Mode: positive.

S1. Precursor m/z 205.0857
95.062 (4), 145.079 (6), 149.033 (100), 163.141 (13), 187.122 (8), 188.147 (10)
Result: Ion formula probably C12H13O3+. A better scan would help confirm this. Some main peaks are unassigned, so the spectrum may be mixed. It comes off at 4.9 min.

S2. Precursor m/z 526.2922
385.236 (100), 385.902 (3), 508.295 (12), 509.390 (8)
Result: Ion formula C27H45NO7P+; adduct and structure open. A better scan would help confirm this. (p = 0.96). It comes off at 6.6 min.
Peak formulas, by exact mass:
- m/z 385.236 C17H38O7P+

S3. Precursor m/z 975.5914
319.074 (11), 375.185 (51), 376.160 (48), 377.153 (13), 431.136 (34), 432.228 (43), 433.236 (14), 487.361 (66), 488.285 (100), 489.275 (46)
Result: Ion formula probably C58H87O8P2+. The selected precursor is its M+2 isotope peak. It comes off at 6.1 min.

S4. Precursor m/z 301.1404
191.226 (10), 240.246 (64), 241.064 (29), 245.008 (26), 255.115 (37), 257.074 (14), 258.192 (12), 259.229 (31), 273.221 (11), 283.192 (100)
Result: Ion formula C16H22NaO4+; adduct and structure open. Another ion of the same compound would help confirm this. It comes off at 7.0 min.

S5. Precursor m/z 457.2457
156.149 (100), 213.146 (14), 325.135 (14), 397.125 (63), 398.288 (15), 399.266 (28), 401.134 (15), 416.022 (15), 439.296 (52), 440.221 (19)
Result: Mass differences fit NH3 to 440.221. By mass alone: 156.149 C8H18N3+. It comes off at 5.3 min.

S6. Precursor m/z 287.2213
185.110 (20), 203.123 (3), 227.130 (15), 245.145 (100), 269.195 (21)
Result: Ion formula C16H31O4+; adduct and structure open. A better scan would help confirm this. Some main peaks are unassigned, so the spectrum may be mixed. It comes off at 6.8 min.

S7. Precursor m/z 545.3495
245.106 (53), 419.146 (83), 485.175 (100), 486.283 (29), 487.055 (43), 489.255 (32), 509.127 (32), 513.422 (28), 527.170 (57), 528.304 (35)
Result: Ion formula probably C31H50N2O4P+. Another ion of the same compound would help confirm this. Some main peaks are unassigned, so the spectrum may be mixed. It comes off at 5.1 min.

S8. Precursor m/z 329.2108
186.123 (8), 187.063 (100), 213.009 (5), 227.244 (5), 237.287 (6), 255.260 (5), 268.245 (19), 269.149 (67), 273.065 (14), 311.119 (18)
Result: Ion formula C21H29O3+; adduct and structure open. A better scan would help confirm this. Some main peaks are unassigned, so the spectrum may be mixed. It comes off at 6.7 min.

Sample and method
MS platform: LTQ Velos ETD
This injection: method: lipidomics LC-MS/MS positive mode; run type: pooled QC
Project: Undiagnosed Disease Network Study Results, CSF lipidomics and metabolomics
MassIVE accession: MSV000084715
